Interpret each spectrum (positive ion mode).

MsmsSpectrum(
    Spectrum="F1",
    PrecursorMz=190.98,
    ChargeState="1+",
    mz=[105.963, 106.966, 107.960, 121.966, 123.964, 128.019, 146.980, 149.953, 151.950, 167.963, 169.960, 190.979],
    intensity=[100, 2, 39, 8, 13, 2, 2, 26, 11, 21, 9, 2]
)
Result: Reads as inorganic or metal-containing ion. Elutes at 5.0 min.

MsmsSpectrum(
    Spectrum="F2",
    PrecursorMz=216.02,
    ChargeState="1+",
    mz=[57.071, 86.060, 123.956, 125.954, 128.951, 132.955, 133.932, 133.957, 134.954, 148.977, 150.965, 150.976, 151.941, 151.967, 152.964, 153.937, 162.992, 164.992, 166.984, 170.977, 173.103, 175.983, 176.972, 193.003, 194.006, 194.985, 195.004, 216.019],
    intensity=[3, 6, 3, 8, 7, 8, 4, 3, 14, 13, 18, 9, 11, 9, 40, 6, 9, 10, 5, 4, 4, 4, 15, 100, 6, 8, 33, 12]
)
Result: Reads as inorganic or metal-containing ion. Elutes at 5.1 min.

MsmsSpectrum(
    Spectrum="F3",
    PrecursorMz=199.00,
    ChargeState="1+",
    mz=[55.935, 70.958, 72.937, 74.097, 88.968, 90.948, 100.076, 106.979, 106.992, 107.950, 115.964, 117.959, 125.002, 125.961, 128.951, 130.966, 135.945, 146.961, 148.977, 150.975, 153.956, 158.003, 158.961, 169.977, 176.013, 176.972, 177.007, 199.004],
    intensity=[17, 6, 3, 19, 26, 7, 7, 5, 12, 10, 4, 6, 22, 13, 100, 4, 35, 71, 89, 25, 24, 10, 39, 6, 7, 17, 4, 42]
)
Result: Reads as inorganic or metal-containing ion. Elutes at 5.1 min.

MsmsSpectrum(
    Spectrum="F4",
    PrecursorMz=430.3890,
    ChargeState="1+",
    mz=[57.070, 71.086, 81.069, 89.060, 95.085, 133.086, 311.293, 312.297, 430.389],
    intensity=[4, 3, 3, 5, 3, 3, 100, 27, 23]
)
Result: Formula: undetermined. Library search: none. Elutes at 5.1 min.

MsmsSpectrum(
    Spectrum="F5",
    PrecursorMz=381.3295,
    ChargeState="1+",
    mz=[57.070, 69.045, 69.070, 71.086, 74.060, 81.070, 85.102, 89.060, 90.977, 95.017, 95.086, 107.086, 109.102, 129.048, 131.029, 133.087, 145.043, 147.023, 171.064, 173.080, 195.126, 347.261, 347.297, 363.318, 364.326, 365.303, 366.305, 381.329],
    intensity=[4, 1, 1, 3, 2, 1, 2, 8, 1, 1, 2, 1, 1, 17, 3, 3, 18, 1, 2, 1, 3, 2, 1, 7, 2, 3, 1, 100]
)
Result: Formula: undetermined. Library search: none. Elutes at 5.1 min.

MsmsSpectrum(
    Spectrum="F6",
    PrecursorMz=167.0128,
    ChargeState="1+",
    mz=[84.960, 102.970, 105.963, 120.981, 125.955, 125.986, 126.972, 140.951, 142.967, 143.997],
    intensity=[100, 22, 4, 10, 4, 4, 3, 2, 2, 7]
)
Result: Reads as inorganic or metal-containing ion. Elutes at 5.1 min.

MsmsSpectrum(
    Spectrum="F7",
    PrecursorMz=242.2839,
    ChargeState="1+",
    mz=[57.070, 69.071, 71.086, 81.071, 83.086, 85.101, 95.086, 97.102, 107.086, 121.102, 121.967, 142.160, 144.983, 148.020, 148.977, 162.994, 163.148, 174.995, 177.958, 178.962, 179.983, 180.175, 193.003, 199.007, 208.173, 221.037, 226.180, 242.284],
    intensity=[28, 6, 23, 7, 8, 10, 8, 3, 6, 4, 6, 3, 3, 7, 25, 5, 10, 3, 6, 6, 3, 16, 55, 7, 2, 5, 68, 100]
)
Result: Formula: undetermined. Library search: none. Elutes at 5.1 min.

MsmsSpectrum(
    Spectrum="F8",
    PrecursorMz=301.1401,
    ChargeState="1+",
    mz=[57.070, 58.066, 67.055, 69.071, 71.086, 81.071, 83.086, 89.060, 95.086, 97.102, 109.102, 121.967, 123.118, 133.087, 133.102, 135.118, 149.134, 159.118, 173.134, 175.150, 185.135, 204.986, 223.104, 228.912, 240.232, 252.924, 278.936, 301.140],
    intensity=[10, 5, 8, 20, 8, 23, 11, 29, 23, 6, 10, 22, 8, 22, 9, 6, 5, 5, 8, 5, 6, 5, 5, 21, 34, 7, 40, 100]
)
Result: Formula: undetermined. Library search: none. Elutes at 5.1 min.

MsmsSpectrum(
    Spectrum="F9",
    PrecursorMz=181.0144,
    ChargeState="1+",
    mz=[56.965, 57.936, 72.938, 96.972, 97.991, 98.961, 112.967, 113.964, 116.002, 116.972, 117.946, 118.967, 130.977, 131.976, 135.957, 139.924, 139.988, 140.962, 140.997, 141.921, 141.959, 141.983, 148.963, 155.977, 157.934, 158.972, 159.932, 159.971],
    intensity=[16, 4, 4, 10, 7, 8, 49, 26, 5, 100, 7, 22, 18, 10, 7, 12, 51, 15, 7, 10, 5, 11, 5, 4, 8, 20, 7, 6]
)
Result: Reads as inorganic or metal-containing ion. Elutes at 5.2 min.

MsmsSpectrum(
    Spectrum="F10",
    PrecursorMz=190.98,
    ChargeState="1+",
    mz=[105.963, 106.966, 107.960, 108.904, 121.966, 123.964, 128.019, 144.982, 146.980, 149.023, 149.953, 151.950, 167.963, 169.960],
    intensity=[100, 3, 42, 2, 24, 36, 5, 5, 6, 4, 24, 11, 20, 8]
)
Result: Reads as inorganic or metal-containing ion. Elutes at 5.2 min.

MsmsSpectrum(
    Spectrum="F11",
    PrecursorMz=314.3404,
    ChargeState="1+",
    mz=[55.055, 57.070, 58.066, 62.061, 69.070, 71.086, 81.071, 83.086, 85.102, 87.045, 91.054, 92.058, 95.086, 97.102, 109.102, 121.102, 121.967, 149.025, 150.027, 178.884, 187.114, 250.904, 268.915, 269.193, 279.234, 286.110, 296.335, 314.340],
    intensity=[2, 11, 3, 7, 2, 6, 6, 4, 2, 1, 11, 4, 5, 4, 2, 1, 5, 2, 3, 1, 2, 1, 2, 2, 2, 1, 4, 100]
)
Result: Formula: undetermined. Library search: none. Elutes at 5.2 min.

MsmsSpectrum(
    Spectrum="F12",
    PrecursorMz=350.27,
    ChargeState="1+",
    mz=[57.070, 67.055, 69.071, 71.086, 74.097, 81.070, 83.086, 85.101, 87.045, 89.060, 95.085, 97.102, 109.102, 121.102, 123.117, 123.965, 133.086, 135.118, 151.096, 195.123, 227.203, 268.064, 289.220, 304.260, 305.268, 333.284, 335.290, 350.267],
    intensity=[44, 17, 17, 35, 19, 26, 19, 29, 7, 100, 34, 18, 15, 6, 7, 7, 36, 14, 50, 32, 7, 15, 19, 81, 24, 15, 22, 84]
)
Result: Formula: undetermined. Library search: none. Elutes at 5.3 min.

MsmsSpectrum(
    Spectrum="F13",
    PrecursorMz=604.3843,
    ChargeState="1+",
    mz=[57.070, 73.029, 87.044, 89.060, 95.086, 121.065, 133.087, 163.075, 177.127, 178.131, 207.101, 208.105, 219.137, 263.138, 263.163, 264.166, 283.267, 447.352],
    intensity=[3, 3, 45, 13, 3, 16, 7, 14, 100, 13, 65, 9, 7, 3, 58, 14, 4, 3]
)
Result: Formula: undetermined. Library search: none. Elutes at 5.3 min.

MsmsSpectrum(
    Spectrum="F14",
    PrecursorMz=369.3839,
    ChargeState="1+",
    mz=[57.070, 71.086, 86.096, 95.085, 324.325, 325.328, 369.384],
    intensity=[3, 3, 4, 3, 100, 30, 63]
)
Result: Formula: undetermined. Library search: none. Elutes at 5.3 min.

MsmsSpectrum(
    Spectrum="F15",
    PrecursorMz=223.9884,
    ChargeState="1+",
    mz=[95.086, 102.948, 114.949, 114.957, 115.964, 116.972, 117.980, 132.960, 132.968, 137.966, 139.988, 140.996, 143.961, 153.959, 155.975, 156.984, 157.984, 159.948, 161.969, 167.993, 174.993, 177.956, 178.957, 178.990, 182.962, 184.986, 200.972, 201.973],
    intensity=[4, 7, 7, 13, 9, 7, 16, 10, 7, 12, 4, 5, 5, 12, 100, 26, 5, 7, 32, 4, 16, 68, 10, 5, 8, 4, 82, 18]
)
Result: Reads as inorganic or metal-containing ion. Elutes at 5.3 min.

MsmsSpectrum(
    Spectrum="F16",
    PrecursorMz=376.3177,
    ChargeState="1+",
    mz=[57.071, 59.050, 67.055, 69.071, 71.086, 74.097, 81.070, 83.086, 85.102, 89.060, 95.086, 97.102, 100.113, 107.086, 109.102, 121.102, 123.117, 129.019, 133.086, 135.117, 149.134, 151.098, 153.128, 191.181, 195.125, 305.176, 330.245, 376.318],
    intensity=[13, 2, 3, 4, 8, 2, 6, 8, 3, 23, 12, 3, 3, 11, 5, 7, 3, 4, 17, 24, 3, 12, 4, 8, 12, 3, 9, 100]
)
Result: Formula: undetermined. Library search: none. Elutes at 5.3 min.

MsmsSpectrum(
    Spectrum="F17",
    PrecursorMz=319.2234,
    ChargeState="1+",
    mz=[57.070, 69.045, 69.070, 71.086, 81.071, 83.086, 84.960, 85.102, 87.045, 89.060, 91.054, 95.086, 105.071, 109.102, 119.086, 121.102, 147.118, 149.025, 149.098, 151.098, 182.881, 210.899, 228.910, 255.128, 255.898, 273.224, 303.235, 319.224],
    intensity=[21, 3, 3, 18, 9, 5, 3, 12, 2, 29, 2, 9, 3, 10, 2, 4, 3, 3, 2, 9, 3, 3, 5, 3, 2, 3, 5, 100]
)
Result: Formula: undetermined. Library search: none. Elutes at 5.3 min.

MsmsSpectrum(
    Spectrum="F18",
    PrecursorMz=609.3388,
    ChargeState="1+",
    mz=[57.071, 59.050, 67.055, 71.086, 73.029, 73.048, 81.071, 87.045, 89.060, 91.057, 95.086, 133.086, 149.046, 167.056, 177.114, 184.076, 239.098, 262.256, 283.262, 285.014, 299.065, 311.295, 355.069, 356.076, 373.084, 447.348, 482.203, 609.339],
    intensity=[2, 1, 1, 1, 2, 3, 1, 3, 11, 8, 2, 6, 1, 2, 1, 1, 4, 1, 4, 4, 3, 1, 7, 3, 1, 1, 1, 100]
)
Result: Reads as siloxane background ion. A better scan would help confirm this. Elutes at 5.3 min.

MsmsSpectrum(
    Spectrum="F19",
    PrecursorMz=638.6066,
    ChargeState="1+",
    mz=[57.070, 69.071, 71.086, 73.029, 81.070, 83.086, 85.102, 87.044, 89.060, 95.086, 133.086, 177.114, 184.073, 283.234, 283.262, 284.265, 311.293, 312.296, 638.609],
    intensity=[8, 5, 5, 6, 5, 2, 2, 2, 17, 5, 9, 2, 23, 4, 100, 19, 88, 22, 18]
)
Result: Formula: undetermined. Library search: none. Elutes at 5.4 min.

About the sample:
MS platform: Q Exactive
Study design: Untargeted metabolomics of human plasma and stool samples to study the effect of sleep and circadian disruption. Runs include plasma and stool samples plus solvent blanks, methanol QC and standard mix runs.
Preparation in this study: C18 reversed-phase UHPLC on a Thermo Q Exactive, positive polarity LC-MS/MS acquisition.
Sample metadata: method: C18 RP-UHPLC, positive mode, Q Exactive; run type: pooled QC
Dataset: ONR HumanStudy
MassIVE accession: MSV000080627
